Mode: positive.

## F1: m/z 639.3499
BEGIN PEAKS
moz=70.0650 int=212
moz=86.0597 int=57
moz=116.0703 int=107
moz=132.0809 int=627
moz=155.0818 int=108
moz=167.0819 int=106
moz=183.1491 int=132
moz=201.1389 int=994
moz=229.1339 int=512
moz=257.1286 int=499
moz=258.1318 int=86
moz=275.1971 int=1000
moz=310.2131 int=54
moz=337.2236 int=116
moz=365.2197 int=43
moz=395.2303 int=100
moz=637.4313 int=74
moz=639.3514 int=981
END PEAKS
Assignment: Ion C33H47N6O7+, likely [M+H]+ of C33H46N6O7; structure open. This scan alone may not settle the call. (p = 0.90). Retention time: 5.7 min.
Assigned peaks: 70.0650 C4H8N+ | 86.0597 C4H8NO+ | 116.0703 C5H10NO2+ | 132.0809 C9H10N+ | 155.0818 C7H11N2O2+ | 167.0819 C8H11N2O2+ | 201.1389 C13H17N2+ | 229.1339 C14H17N2O+ | 257.1286 C15H17N2O2+ | 639.3514 precursor

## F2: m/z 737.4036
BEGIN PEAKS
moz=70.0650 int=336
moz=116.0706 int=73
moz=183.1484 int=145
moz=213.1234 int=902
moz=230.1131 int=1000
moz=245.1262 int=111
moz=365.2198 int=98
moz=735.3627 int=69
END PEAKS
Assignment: Low-mass fragments fit 116.0706 C5H10NO2+, 70.0650 C4H8N+. Possible markers: 70.0650 (proline immonium). Formula: undetermined. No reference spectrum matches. Retention time: 6.4 min.

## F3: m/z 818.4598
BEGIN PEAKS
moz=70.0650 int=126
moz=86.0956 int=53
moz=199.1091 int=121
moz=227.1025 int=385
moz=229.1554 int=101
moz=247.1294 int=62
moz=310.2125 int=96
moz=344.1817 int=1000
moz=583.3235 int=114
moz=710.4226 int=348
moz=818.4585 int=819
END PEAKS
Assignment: Low-mass fragments fit 86.0956 C5H12N+, 70.0650 C4H8N+. Formula: undetermined. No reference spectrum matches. Retention time: 8.4 min.

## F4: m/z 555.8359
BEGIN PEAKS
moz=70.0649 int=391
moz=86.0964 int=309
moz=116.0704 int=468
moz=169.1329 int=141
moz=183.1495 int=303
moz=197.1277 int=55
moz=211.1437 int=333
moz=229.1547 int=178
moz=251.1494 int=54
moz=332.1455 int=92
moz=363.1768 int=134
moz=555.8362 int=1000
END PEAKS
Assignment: Low-mass fragments fit 116.0704 C5H10NO2+, 86.0964 C5H12N+, 70.0649 C4H8N+. Possible markers: 86.0964 (leucine or isoleucine immonium), 70.0649 (proline immonium). Formula: undetermined. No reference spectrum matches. Retention time: 5.6 min.

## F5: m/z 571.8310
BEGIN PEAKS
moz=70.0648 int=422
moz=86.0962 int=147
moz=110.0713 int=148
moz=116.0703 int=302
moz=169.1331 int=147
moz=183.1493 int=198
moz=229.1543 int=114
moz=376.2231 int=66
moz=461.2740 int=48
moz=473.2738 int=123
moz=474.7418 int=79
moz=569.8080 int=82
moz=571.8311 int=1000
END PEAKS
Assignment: Low-mass fragments fit 116.0703 C5H10NO2+, 86.0962 C5H12N+, 70.0648 C4H8N+. Possible markers: 86.0962 (leucine or isoleucine immonium), 70.0648 (proline immonium). Formula: undetermined. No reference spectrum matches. Retention time: 6.0 min.

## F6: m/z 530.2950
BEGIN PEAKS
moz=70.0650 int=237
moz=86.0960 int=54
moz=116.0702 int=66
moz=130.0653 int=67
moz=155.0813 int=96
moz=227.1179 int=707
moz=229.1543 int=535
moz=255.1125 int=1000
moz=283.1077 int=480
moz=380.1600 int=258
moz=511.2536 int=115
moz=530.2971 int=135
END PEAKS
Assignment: Low-mass fragments fit 130.0653 C9H8N+, 116.0702 C5H10NO2+, 86.0960 C5H12N+, 70.0650 C4H8N+. Possible markers: 70.0650 (proline immonium). Formula: undetermined. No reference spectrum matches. Retention time: 7.1 min.

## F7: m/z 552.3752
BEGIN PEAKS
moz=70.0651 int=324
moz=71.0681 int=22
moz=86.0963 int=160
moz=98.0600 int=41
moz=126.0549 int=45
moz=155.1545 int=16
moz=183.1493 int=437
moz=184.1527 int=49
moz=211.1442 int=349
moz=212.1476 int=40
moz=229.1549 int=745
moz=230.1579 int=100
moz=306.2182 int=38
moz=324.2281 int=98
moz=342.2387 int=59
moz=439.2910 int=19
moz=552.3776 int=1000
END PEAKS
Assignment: Ion C28H50N5O6+, likely [M+H]+ of C28H49N5O6; structure open. (p = 0.79). Retention time: 6.1 min.
Possible structures for C28H49N5O6 [M+H]+ (probability): CC(C)CC(N)C(=O)N1CCCC1C(=O)NC(CC(C)C)C(=O)N1CCCC1C(=O)NC(CC(C)C)C(=O)O, p=0.15 | CCC(C)C(N)C(=O)N1CCCC1C(=O)NC(C(=O)N1CCCC1C(=O)NC(C(=O)O)C(C)CC)C(C)CC (in silico), p=0.03 | other, p=0.82
Assigned peaks: 70.0651 C4H8N+ | 86.0963 C5H12N+ | 98.0600 C5H8NO+ | 126.0549 C6H8NO2+ | 211.1442 C11H19N2O2+ | 229.1549 C11H21N2O3+ | 306.2182 C17H28N3O2+ | 324.2281 C17H30N3O3+ | 342.2387 C17H32N3O4+ | 552.3776 precursor

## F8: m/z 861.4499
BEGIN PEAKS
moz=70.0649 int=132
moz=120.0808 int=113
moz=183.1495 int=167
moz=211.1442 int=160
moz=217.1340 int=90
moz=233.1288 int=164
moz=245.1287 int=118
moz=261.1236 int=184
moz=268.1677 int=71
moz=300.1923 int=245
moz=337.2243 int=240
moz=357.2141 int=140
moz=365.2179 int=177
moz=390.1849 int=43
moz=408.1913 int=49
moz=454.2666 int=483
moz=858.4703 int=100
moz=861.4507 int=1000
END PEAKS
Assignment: Ion formula probably C44H61N8O10+. (p = 0.67). Retention time: 5.9 min.
Assigned peaks: 70.0649 C4H8N+ | 120.0808 C8H10N+ | 211.1442 C11H19N2O2+ | 217.1340 C13H17N2O+ | 233.1288 C13H17N2O2+ | 245.1287 C14H17N2O2+ | 861.4507 precursor

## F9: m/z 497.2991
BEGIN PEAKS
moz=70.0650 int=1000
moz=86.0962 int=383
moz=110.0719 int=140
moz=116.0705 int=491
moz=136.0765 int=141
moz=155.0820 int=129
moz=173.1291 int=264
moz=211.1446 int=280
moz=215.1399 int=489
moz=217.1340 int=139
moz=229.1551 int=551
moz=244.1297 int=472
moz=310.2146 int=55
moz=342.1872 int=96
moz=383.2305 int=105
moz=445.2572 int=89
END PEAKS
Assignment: Ion formula probably C24H41N4O7+. (p = 0.56). Retention time: 6.5 min.
Assigned peaks: 70.0650 C4H8N+ | 86.0962 C5H12N+ | 110.0719 C5H8N3+ | 116.0705 C5H10NO2+ | 136.0765 C8H10NO+ | 155.0820 C7H11N2O2+ | 173.1291 C8H17N2O2+ | 211.1446 C11H19N2O2+ | 215.1399 C10H19N2O3+ | 217.1340 C13H17N2O+ | 229.1551 C11H21N2O3+ | 244.1297 C10H18N3O4+ | 342.1872 C17H28NO6+

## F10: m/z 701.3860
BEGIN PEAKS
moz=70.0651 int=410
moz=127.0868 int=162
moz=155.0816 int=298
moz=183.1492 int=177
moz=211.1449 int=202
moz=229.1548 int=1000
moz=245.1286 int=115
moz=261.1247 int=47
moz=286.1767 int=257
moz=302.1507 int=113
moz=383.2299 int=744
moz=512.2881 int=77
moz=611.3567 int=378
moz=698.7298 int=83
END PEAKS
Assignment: Ion formula probably C35H53N6O9+. (p = 0.63). Retention time: 8.1 min.
Assigned peaks: 70.0651 C4H8N+ | 127.0868 C6H11N2O+ | 155.0816 C7H11N2O2+ | 211.1449 C11H19N2O2+ | 229.1548 C11H21N2O3+ | 245.1286 C14H17N2O2+ | 286.1767 C13H24N3O4+ | 611.3567 C32H47N6O6+ (C3H6O3 lost)

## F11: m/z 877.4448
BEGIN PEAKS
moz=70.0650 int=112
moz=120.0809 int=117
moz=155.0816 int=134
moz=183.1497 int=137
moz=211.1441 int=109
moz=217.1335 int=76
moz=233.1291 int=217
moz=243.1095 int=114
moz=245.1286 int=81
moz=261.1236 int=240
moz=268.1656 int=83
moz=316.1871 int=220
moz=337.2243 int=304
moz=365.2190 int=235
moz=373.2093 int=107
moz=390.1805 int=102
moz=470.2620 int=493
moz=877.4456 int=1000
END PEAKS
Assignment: Ion C44H61N8O11+, likely [M+H]+ of C44H60N8O11; structure open. (p = 0.72). Retention time: 5.6 min.
Assigned peaks: 70.0650 C4H8N+ | 120.0809 C8H10N+ | 155.0816 C7H11N2O2+ | 211.1441 C11H19N2O2+ | 217.1335 C13H17N2O+ | 233.1291 C13H17N2O2+ | 245.1286 C14H17N2O2+ | 268.1656 C13H22N3O3+ | 877.4456 precursor

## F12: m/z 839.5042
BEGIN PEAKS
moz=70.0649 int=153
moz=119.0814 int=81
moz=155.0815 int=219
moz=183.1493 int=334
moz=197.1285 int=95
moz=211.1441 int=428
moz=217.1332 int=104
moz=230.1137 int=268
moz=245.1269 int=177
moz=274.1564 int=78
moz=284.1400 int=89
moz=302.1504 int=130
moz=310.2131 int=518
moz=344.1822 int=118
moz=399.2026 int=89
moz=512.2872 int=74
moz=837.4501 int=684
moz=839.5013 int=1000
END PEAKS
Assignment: Ion C43H67N8O9+, likely [M+H]+ of C43H66N8O9; structure open. (p = 0.74). Retention time: 7.2 min.
Assigned peaks: 70.0649 C4H8N+ | 119.0814 C4H11N2O2+ | 155.0815 C7H11N2O2+ | 197.1285 C10H17N2O2+ | 211.1441 C11H19N2O2+ | 217.1332 C13H17N2O+ | 284.1400 C16H18N3O2+ | 302.1504 C16H20N3O3+ | 839.5013 precursor

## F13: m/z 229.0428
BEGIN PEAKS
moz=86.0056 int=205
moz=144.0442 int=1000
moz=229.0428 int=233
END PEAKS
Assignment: Likely Indothiazinone, O=C(c1nccs1)c1c[nH]c2ccccc12 (C12H8N2OS, [M+H]+). Class: Indoles and derivatives. (p = 0.80). Retention time: 8.0 min.
Possible structures for C12H8N2OS [M+H]+ (probability): Indothiazinone, O=C(c1nccs1)c1c[nH]c2ccccc12, p=0.80 | other, p=0.20
Assigned peaks: 86.0056 C3H4NS+ | 144.0442 C9H6NO+ (piece *C(=O)c1c[nH]c2ccccc12) | 229.0428 precursor

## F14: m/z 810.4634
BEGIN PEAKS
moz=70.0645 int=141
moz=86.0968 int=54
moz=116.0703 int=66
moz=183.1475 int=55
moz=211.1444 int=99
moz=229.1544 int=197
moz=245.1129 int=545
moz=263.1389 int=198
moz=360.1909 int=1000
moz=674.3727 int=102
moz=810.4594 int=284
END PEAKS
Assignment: Low-mass fragments fit 116.0703 C5H10NO2+, 86.0968 C5H12N+, 70.0645 C4H8N+. Formula: undetermined. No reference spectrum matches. Retention time: 7.5 min.

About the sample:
Source: Burkholderia multivorans
Instrument: impact II
Sample: medium: LB; extract: solid-phase extraction; strain: CF1; time: 24 h
Title: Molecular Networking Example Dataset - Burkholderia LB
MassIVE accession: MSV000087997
